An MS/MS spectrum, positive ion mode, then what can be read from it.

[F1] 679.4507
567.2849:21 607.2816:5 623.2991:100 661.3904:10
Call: Ion formula probably C42H64O5P+. A better scan would help confirm this. Some main peaks are unassigned, so the spectrum may be mixed. Eluted at 955 s.

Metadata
Sample origin: Homo sapiens
MS platform: LTQ Orbitrap Velos
Strain: HEK293T-ACE2
Treatment: SARS-CoV-2 infection (USA-WA1/2020)
Time: 24 h
Material: cells
Title: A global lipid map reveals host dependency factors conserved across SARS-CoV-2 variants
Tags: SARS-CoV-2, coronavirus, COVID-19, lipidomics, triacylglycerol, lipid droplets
